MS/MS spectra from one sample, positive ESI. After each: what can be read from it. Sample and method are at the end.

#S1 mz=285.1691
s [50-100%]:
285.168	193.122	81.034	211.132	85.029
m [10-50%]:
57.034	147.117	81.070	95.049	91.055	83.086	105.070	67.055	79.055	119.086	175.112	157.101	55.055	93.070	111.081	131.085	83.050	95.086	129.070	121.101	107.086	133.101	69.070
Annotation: C15H25O5+; most likely C15H24O5 as [M+H]+. No structure assigned. Class: Fatty Acyls. CE 27.5.
Peak formulas, by exact mass: m/z 55.055 C4H7+; m/z 57.034 C3H5O+; m/z 67.055 C5H7+; m/z 69.070 C5H9+; m/z 79.055 C6H7+; m/z 81.034 C5H5O+; m/z 81.070 C6H9+; m/z 83.050 C5H7O+; m/z 83.086 C6H11+; m/z 85.029 C4H5O2+; m/z 91.055 C7H7+ (loss of C8H18O5); m/z 93.070 C7H9+ (loss of C8H16O5); m/z 95.049 C6H7O+ (loss of C9H18O4); m/z 95.086 C7H11+ (loss of C8H14O5); m/z 105.070 C8H9+ (loss of C7H16O5); m/z 107.086 C8H11+ (loss of C7H14O5); m/z 111.081 C7H11O+ (loss of C8H14O4); m/z 119.086 C9H11+ (loss of C6H14O5); m/z 121.101 C9H13+ (loss of C6H12O5); m/z 129.070 C10H9+ (loss of C5H16O5); m/z 131.085 C10H11+ (loss of C5H14O5); m/z 133.101 C10H13+ (loss of C5H12O5); m/z 147.117 C11H15+ (loss of C4H10O5); m/z 157.101 C12H13+ (loss of C3H12O5); m/z 175.112 C12H15O+ (loss of C3H10O4); m/z 193.122 C12H17O2+ (loss of C3H8O3); m/z 211.132 C12H19O3+ (loss of C3H6O2); m/z 285.168 C15H25O5+ (precursor)
Chance of each structure for C15H24O5 [M+H]+: O=C(CCCCCCCc1ccco1)OCC(O)CO (in silico) 0.11; CCC=CCC1C(=O)CCC1CC(=O)OCC(O)CO 0.10; other 0.79

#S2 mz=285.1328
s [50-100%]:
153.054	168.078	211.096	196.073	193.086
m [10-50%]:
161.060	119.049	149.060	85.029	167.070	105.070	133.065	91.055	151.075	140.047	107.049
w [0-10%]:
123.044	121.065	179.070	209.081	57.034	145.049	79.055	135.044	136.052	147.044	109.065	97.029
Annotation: C14H21O6+; most likely C14H20O6 as [M+H]+. No structure assigned. CE 27.5.
Peak formulas, by exact mass: m/z 57.034 C3H5O+; m/z 79.055 C6H7+; m/z 85.029 C4H5O2+; m/z 91.055 C7H7+ (loss of C7H14O6); m/z 97.029 C5H5O2+ (loss of C9H16O4); m/z 105.070 C8H9+ (loss of C6H12O6); m/z 107.049 C7H7O+ (loss of C7H14O5); m/z 109.065 C7H9O+ (loss of C7H12O5); m/z 119.049 C8H7O+ (loss of C6H14O5); m/z 121.065 C8H9O+ (loss of C6H12O5); m/z 123.044 C7H7O2+ (loss of C7H14O4); m/z 133.065 C9H9O+ (loss of C5H12O5); m/z 135.044 C8H7O2+ (loss of C6H14O4); m/z 140.047 C7H8O3+•; m/z 145.049 C6H9O4+ (loss of C8H12O2); m/z 147.044 C9H7O2+ (loss of C5H14O4); m/z 149.060 C9H9O2+ (loss of C5H12O4); m/z 151.075 C9H11O2+ (loss of C5H10O4); m/z 153.054 C8H9O3+ (loss of C6H12O3); m/z 167.070 C9H11O3+ (loss of C5H10O3); m/z 168.078 C9H12O3+•; m/z 179.070 C10H11O3+ (loss of C4H10O3); m/z 193.086 C11H13O3+ (loss of C3H8O3); m/z 196.073 C10H12O4+•; m/z 209.081 C11H13O4+ (loss of C3H8O2); m/z 211.096 C11H15O4+ (loss of C3H6O2)

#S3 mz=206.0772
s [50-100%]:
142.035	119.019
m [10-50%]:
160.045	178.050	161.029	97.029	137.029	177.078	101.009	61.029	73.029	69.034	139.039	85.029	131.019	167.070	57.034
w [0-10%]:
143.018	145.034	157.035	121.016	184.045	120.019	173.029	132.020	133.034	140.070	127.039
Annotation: Low-mass fragments fit 139.039 C7H7O3+, 127.039 C6H7O3+, 97.029 C5H5O2+. CE 27.5.

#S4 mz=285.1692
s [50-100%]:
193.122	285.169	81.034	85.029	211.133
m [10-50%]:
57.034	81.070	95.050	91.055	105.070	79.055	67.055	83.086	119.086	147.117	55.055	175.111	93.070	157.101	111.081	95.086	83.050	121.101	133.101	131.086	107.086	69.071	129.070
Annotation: C15H25O5+; most likely C15H24O5 as [M+H]+. No structure assigned. Class: Fatty Acyls. CE 27.5.
Peak formulas, by exact mass: m/z 55.055 C4H7+; m/z 57.034 C3H5O+; m/z 67.055 C5H7+; m/z 69.071 C5H9+; m/z 79.055 C6H7+; m/z 81.034 C5H5O+; m/z 81.070 C6H9+; m/z 83.050 C5H7O+; m/z 83.086 C6H11+; m/z 85.029 C4H5O2+; m/z 91.055 C7H7+ (loss of C8H18O5); m/z 93.070 C7H9+ (loss of C8H16O5); m/z 95.050 C6H7O+ (loss of C9H18O4); m/z 95.086 C7H11+ (loss of C8H14O5); m/z 105.070 C8H9+ (loss of C7H16O5); m/z 107.086 C8H11+ (loss of C7H14O5); m/z 111.081 C7H11O+ (loss of C8H14O4); m/z 119.086 C9H11+ (loss of C6H14O5); m/z 121.101 C9H13+ (loss of C6H12O5); m/z 129.070 C10H9+ (loss of C5H16O5); m/z 131.086 C10H11+ (loss of C5H14O5); m/z 133.101 C10H13+ (loss of C5H12O5); m/z 147.117 C11H15+ (loss of C4H10O5); m/z 157.101 C12H13+ (loss of C3H12O5); m/z 175.111 C12H15O+ (loss of C3H10O4); m/z 193.122 C12H17O2+ (loss of C3H8O3); m/z 211.133 C12H19O3+ (loss of C3H6O2); m/z 285.169 C15H25O5+ (precursor)
Chance of each structure for C15H24O5 [M+H]+: O=C(CCCCCCCc1ccco1)OCC(O)CO (in silico) 0.11; CCC=CCC1C(=O)CCC1CC(=O)OCC(O)CO 0.10; other 0.79

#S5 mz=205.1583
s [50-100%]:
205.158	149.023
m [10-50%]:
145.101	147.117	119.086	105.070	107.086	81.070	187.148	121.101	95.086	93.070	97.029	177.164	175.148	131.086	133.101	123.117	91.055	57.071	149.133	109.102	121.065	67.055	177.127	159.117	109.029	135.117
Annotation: Composition C14H21O+; not identified further. CE 27.5.
Peak formulas, by exact mass: m/z 57.071 C4H9+ (loss of C10H12O); m/z 67.055 C5H7+ (loss of C9H14O); m/z 81.070 C6H9+ (loss of C8H12O); m/z 91.055 C7H7+ (loss of C7H14O); m/z 93.070 C7H9+ (loss of C7H12O); m/z 95.086 C7H11+ (loss of C7H10O); m/z 105.070 C8H9+ (loss of C6H12O); m/z 107.086 C8H11+ (loss of C6H10O); m/z 109.102 C8H13+ (loss of C6H8O); m/z 119.086 C9H11+ (loss of C5H10O); m/z 121.065 C8H9O+ (loss of C6H12); m/z 121.101 C9H13+ (loss of C5H8O); m/z 123.117 C9H15+ (loss of C5H6O); m/z 131.086 C10H11+ (loss of C4H10O); m/z 133.101 C10H13+ (loss of C4H8O); m/z 135.117 C10H15+ (loss of C4H6O); m/z 145.101 C11H13+ (loss of C3H8O); m/z 147.117 C11H15+ (loss of C3H6O); m/z 149.133 C11H17+ (loss of C3H4O); m/z 159.117 C12H15+ (loss of C2H6O); m/z 175.148 C13H19+ (loss of CH2O); m/z 177.127 C12H17O+ (loss of C2H4); m/z 177.164 C13H21+ (loss of CO); m/z 187.148 C14H19+ (loss of H2O); m/z 205.158 C14H21O+ (precursor)

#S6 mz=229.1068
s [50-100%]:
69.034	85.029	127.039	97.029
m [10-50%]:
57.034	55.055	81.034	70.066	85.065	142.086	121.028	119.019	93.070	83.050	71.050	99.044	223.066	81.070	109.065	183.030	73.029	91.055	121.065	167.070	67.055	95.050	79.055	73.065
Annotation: Mass differences fit C6H10O4 to 83.050, C6H10O5 to 67.055. Low-mass fragments fit 127.039 C6H7O3+, 121.065 C8H9O+, 109.065 C7H9O+, 99.044 C5H7O2+, 97.029 C5H5O2+, 95.050 C6H7O+, 93.070 C7H9+, 91.055 C7H7+, 85.065 C5H9O+, 85.029 C4H5O2+, 83.050 C5H7O+, 81.070 C6H9+, 81.034 C5H5O+, 79.055 C6H7+, 73.065 C4H9O+, 73.029 C3H5O2+, 70.066 C4H8N+, 69.034 C4H5O+. CE 27.5.

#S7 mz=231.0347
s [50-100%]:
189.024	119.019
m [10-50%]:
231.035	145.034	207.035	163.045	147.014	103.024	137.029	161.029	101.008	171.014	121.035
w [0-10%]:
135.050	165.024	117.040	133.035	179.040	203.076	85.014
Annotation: Mass differences fit C2H2O to 189.024, C2H4O2 to 171.014, C3H2O3 to 145.034. CE 27.5.

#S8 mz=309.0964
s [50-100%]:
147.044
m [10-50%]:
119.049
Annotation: Tentatively O=C(C=Cc1ccc(O)cc1)OC1C(O)OC(CO)C(O)C1O or a related isomer (C15H18O8, [M+H-H2O]+). Class: Cinnamic acids and derivatives. CE 27.5.
Peak formulas, by exact mass: m/z 119.049 C8H7O+ (loss of C7H10O6); m/z 147.044 C9H7O2+ (loss of C6H10O5)

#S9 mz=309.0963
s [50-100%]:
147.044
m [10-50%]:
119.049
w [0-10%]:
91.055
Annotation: Tentatively O=C(C=Cc1ccc(O)cc1)OC1C(O)OC(CO)C(O)C1O or a related isomer (C15H18O8, [M+H-H2O]+). Class: Cinnamic acids and derivatives. CE 27.5.
Peak formulas, by exact mass: m/z 91.055 C7H7+; m/z 119.049 C8H7O+ (loss of C7H10O6); m/z 147.044 C9H7O2+ (loss of C6H10O5)

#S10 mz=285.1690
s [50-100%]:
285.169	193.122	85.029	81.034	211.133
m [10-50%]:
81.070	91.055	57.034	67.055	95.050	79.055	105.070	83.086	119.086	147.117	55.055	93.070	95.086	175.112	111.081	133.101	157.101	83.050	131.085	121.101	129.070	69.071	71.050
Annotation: C15H25O5+; most likely C15H24O5 as [M+H]+. No structure assigned. Class: Fatty Acyls. CE 27.5.
Peak formulas, by exact mass: m/z 55.055 C4H7+; m/z 57.034 C3H5O+; m/z 67.055 C5H7+; m/z 69.071 C5H9+; m/z 71.050 C4H7O+; m/z 79.055 C6H7+; m/z 81.034 C5H5O+; m/z 81.070 C6H9+; m/z 83.050 C5H7O+; m/z 83.086 C6H11+; m/z 85.029 C4H5O2+; m/z 91.055 C7H7+ (loss of C8H18O5); m/z 93.070 C7H9+ (loss of C8H16O5); m/z 95.050 C6H7O+ (loss of C9H18O4); m/z 95.086 C7H11+ (loss of C8H14O5); m/z 105.070 C8H9+ (loss of C7H16O5); m/z 111.081 C7H11O+ (loss of C8H14O4); m/z 119.086 C9H11+ (loss of C6H14O5); m/z 121.101 C9H13+ (loss of C6H12O5); m/z 129.070 C10H9+ (loss of C5H16O5); m/z 131.085 C10H11+ (loss of C5H14O5); m/z 133.101 C10H13+ (loss of C5H12O5); m/z 147.117 C11H15+ (loss of C4H10O5); m/z 157.101 C12H13+ (loss of C3H12O5); m/z 175.112 C12H15O+ (loss of C3H10O4); m/z 193.122 C12H17O2+ (loss of C3H8O3); m/z 211.133 C12H19O3+ (loss of C3H6O2); m/z 285.169 C15H25O5+ (precursor)
Chance of each structure for C15H24O5 [M+H]+: O=C(CCCCCCCc1ccco1)OCC(O)CO (in silico) 0.11; CCC=CCC1C(=O)CCC1CC(=O)OCC(O)CO 0.10; other 0.79

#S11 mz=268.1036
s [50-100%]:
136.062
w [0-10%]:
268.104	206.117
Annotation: [M+H]+ of C10H13N5O4, probably Adenosine, Nc1ncnc2c1ncn2C1OC(CO)C(O)C1O. CE 27.5.
Peak formulas, by exact mass: m/z 136.062 C5H6N5+ protonated adenine; m/z 268.104 C10H14N5O4+ (precursor)
Chance of each structure for C10H13N5O4 [M+H]+: Adenosine, Nc1ncnc2c1ncn2C1OC(CO)C(O)C1O 0.81; other 0.19

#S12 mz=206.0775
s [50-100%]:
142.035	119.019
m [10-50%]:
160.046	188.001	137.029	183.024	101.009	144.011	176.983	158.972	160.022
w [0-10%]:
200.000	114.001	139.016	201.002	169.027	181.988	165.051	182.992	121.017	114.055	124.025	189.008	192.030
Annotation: Reads as magnesium adduct ion (MgC8H12N3O2+). CE 27.5.

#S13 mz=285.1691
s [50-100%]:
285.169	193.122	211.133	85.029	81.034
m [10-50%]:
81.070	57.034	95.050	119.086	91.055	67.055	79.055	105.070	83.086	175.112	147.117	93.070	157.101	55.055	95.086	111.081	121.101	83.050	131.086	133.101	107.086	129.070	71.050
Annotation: C15H25O5+; most likely C15H24O5 as [M+H]+. No structure assigned. Class: Fatty Acyls. CE 27.5.
Peak formulas, by exact mass: m/z 55.055 C4H7+; m/z 57.034 C3H5O+; m/z 67.055 C5H7+; m/z 71.050 C4H7O+; m/z 79.055 C6H7+; m/z 81.034 C5H5O+; m/z 81.070 C6H9+; m/z 83.050 C5H7O+; m/z 83.086 C6H11+; m/z 85.029 C4H5O2+; m/z 91.055 C7H7+ (loss of C8H18O5); m/z 93.070 C7H9+ (loss of C8H16O5); m/z 95.050 C6H7O+ (loss of C9H18O4); m/z 95.086 C7H11+ (loss of C8H14O5); m/z 105.070 C8H9+ (loss of C7H16O5); m/z 107.086 C8H11+ (loss of C7H14O5); m/z 111.081 C7H11O+ (loss of C8H14O4); m/z 119.086 C9H11+ (loss of C6H14O5); m/z 121.101 C9H13+ (loss of C6H12O5); m/z 129.070 C10H9+ (loss of C5H16O5); m/z 131.086 C10H11+ (loss of C5H14O5); m/z 133.101 C10H13+ (loss of C5H12O5); m/z 147.117 C11H15+ (loss of C4H10O5); m/z 157.101 C12H13+ (loss of C3H12O5); m/z 175.112 C12H15O+ (loss of C3H10O4); m/z 193.122 C12H17O2+ (loss of C3H8O3); m/z 211.133 C12H19O3+ (loss of C3H6O2); m/z 285.169 C15H25O5+ (precursor)
Chance of each structure for C15H24O5 [M+H]+: O=C(CCCCCCCc1ccco1)OCC(O)CO (in silico) 0.11; CCC=CCC1C(=O)CCC1CC(=O)OCC(O)CO 0.10; other 0.79

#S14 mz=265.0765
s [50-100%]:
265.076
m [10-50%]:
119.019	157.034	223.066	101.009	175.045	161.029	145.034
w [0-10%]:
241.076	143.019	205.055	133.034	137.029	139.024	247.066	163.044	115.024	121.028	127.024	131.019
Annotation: Mass differences fit C2H2O to 223.066, C2H4O2 to 205.055, C5H8O4 to 133.034, C6H10O4 to 119.019. CE 27.5.

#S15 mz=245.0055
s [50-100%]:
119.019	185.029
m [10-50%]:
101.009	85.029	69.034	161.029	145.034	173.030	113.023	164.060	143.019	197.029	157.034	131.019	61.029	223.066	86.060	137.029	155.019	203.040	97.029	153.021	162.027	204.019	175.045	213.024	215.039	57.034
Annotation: Low-mass fragments fit 85.029 C4H5O2+, 61.029 C2H5O2+, 57.034 C3H5O+. CE 27.5.

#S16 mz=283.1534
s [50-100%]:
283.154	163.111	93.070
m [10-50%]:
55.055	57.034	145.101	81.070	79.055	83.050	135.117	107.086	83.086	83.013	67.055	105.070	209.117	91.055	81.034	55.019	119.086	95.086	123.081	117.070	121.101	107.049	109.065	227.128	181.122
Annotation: C15H23O5+; most likely C15H22O5 as [M+H]+. No structure assigned. CE 27.5.
Peak formulas, by exact mass: m/z 55.019 C3H3O+; m/z 55.055 C4H7+; m/z 57.034 C3H5O+; m/z 67.055 C5H7+; m/z 79.055 C6H7+; m/z 81.034 C5H5O+; m/z 81.070 C6H9+; m/z 83.013 C4H3O2+; m/z 83.050 C5H7O+; m/z 83.086 C6H11+; m/z 91.055 C7H7+ (loss of C8H16O5); m/z 93.070 C7H9+ (loss of C8H14O5); m/z 95.086 C7H11+ (loss of C8H12O5); m/z 105.070 C8H9+ (loss of C7H14O5); m/z 107.049 C7H7O+ (loss of C8H16O4); m/z 107.086 C8H11+ (loss of C7H12O5); m/z 109.065 C7H9O+ (loss of C8H14O4); m/z 117.070 C9H9+ (loss of C6H14O5); m/z 119.086 C9H11+ (loss of C6H12O5); m/z 121.101 C9H13+ (loss of C6H10O5); m/z 123.081 C8H11O+ (loss of C7H12O4); m/z 135.117 C10H15+ (loss of C5H8O5); m/z 145.101 C11H13+ (loss of C4H10O5); m/z 163.111 C11H15O+ (loss of C4H8O4); m/z 181.122 C11H17O2+ (loss of C4H6O3); m/z 209.117 C12H17O3+ (loss of C3H6O2); m/z 227.128 C12H19O4+ (loss of C3H4O); m/z 283.154 C15H23O5+ (precursor)

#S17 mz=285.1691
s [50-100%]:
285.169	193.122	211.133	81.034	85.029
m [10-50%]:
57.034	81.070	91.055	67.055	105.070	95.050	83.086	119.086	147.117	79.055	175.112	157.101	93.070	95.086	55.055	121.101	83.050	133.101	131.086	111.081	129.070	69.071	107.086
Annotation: C15H25O5+; most likely C15H24O5 as [M+H]+. No structure assigned. Class: Fatty Acyls. CE 27.5.
Peak formulas, by exact mass: m/z 55.055 C4H7+; m/z 57.034 C3H5O+; m/z 67.055 C5H7+; m/z 69.071 C5H9+; m/z 79.055 C6H7+; m/z 81.034 C5H5O+; m/z 81.070 C6H9+; m/z 83.050 C5H7O+; m/z 83.086 C6H11+; m/z 85.029 C4H5O2+; m/z 91.055 C7H7+ (loss of C8H18O5); m/z 93.070 C7H9+ (loss of C8H16O5); m/z 95.050 C6H7O+ (loss of C9H18O4); m/z 95.086 C7H11+ (loss of C8H14O5); m/z 105.070 C8H9+ (loss of C7H16O5); m/z 107.086 C8H11+ (loss of C7H14O5); m/z 111.081 C7H11O+ (loss of C8H14O4); m/z 119.086 C9H11+ (loss of C6H14O5); m/z 121.101 C9H13+ (loss of C6H12O5); m/z 129.070 C10H9+ (loss of C5H16O5); m/z 131.086 C10H11+ (loss of C5H14O5); m/z 133.101 C10H13+ (loss of C5H12O5); m/z 147.117 C11H15+ (loss of C4H10O5); m/z 157.101 C12H13+ (loss of C3H12O5); m/z 175.112 C12H15O+ (loss of C3H10O4); m/z 193.122 C12H17O2+ (loss of C3H8O3); m/z 211.133 C12H19O3+ (loss of C3H6O2); m/z 285.169 C15H25O5+ (precursor)
Chance of each structure for C15H24O5 [M+H]+: O=C(CCCCCCCc1ccco1)OCC(O)CO (in silico) 0.11; CCC=CCC1C(=O)CCC1CC(=O)OCC(O)CO 0.10; other 0.79

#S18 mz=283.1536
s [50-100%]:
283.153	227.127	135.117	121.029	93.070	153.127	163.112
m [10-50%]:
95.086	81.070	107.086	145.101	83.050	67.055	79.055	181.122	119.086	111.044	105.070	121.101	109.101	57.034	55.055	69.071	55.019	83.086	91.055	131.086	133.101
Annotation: C15H23O5+; most likely C15H22O5 as [M+H]+. No structure assigned. CE 27.5.
Peak formulas, by exact mass: m/z 55.019 C3H3O+; m/z 55.055 C4H7+; m/z 57.034 C3H5O+; m/z 67.055 C5H7+; m/z 69.071 C5H9+; m/z 79.055 C6H7+; m/z 81.070 C6H9+; m/z 83.050 C5H7O+; m/z 83.086 C6H11+; m/z 91.055 C7H7+ (loss of C8H16O5); m/z 93.070 C7H9+ (loss of C8H14O5); m/z 95.086 C7H11+ (loss of C8H12O5); m/z 105.070 C8H9+ (loss of C7H14O5); m/z 107.086 C8H11+ (loss of C7H12O5); m/z 109.101 C8H13+ (loss of C7H10O5); m/z 111.044 C6H7O2+ (loss of C9H16O3); m/z 119.086 C9H11+ (loss of C6H12O5); m/z 121.029 C7H5O2+ (loss of C8H18O3); m/z 121.101 C9H13+ (loss of C6H10O5); m/z 131.086 C10H11+ (loss of C5H12O5); m/z 133.101 C10H13+ (loss of C5H10O5); m/z 135.117 C10H15+ (loss of C5H8O5); m/z 145.101 C11H13+ (loss of C4H10O5); m/z 153.127 C10H17O+ (loss of C5H6O4); m/z 163.112 C11H15O+ (loss of C4H8O4); m/z 181.122 C11H17O2+ (loss of C4H6O3); m/z 227.127 C12H19O4+ (loss of C3H4O); m/z 283.153 C15H23O5+ (precursor)

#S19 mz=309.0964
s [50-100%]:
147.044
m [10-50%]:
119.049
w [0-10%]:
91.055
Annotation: Tentatively O=C(C=Cc1ccc(O)cc1)OC1C(O)OC(CO)C(O)C1O or a related isomer (C15H18O8, [M+H-H2O]+). Class: Cinnamic acids and derivatives. CE 27.5.
Peak formulas, by exact mass: m/z 91.055 C7H7+; m/z 119.049 C8H7O+ (loss of C7H10O6); m/z 147.044 C9H7O2+ (loss of C6H10O5)
